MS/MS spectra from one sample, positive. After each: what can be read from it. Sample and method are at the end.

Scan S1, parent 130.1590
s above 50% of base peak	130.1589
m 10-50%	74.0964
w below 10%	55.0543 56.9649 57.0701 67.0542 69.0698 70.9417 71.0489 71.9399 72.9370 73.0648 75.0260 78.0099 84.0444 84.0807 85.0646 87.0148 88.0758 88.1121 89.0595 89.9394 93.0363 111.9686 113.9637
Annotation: Low-mass fragments fit 74.0964 C4H12N+, 57.0701 C4H9+. Retention 1.7 min.

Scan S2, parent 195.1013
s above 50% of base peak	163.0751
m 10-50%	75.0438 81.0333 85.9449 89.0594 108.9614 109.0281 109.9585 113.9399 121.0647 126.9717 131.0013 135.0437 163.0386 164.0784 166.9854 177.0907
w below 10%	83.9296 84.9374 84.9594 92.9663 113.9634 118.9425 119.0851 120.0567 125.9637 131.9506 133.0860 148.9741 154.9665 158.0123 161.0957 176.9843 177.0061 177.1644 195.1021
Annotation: Low-mass fragments fit 89.0594 C4H9O2+, 75.0438 C3H7O2+. Retention 1.7 min.

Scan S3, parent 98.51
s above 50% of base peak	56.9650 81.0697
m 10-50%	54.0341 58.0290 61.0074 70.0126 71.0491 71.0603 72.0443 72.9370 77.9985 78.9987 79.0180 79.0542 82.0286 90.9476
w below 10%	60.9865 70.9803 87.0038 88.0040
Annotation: Unknown. Retention 1.7 min.

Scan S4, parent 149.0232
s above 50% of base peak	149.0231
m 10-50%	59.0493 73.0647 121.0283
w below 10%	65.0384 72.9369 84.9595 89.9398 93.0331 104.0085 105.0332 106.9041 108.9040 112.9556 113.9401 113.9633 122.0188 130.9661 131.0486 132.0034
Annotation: Unassigned. Retention 1.7 min.

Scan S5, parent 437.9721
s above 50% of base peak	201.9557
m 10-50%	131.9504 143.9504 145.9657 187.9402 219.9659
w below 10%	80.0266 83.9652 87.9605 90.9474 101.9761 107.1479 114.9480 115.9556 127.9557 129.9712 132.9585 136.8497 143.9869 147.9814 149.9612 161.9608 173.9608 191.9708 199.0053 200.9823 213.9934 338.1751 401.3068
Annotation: Likely inorganic or metal-containing ion. Retention 1.7 min.

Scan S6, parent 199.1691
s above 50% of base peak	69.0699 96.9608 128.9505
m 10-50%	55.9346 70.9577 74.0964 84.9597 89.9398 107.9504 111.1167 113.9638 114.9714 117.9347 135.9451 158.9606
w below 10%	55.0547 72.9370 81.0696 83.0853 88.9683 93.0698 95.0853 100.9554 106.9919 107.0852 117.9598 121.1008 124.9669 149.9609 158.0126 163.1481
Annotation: Low-mass fragments fit 111.1167 C8H15+, 69.0699 C5H9+, 55.0547 C4H7+. Retention 1.7 min.

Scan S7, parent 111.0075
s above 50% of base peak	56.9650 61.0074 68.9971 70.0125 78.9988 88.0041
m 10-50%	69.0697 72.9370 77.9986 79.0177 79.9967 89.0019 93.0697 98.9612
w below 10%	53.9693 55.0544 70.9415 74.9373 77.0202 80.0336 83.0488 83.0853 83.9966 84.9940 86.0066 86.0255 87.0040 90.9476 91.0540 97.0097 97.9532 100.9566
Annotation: No confident match or formula. Retention 1.7 min.

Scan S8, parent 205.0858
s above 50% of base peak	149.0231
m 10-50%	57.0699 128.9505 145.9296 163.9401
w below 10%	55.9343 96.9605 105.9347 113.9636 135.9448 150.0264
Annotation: Low-mass fragments fit 57.0699 C4H9+. Retention 1.8 min.

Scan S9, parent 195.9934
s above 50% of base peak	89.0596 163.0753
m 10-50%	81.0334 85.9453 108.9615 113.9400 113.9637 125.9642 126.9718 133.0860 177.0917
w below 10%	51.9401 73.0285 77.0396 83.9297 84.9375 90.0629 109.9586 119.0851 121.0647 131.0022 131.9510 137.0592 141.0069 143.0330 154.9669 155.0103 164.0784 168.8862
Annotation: Likely metal adduct ion. Retention 1.8 min.

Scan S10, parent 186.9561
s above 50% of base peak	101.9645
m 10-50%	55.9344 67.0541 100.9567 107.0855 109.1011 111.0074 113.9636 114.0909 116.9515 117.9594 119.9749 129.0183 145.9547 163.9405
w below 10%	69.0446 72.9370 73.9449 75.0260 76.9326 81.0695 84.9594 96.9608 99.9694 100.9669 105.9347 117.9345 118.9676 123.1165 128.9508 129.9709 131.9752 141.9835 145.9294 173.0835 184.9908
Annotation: Likely inorganic or metal-containing ion. Retention 1.8 min.

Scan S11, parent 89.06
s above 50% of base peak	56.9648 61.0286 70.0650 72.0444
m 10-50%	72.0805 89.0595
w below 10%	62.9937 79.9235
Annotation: Low-mass fragments fit 61.0286 C2H5O2+. Retention 1.8 min.

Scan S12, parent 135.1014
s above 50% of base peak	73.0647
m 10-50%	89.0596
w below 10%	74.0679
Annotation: Low-mass fragments fit 89.0596 C4H9O2+. Retention 1.8 min.

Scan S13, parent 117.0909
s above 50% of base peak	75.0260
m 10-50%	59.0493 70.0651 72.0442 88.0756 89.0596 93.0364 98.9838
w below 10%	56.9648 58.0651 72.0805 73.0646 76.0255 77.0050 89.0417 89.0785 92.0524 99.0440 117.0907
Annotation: Low-mass fragments fit 89.0596 C4H9O2+, 88.0756 C4H10NO+, 72.0805 C4H10N+, 72.0442 C3H6NO+, 70.0651 C4H8N+, 59.0493 C3H7O+, 58.0651 C3H8N+. Retention 1.8 min.

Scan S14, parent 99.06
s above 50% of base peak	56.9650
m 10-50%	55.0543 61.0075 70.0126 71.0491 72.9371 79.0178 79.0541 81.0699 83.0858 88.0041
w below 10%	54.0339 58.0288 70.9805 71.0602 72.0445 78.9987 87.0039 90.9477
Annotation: Unknown. Retention 1.8 min.

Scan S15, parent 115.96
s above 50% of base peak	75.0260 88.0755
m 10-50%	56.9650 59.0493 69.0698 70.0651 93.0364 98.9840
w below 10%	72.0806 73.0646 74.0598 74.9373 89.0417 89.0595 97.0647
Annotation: Not annotated. Retention 1.8 min.

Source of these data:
Listed for the study as a whole: Bacteria, Fungi
Instrument: Q Exactive Plus
Material: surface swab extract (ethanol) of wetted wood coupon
Extract: ethanol swab extract
Method: reverse phase LC-MS/MS, Q Exactive Plus
Title: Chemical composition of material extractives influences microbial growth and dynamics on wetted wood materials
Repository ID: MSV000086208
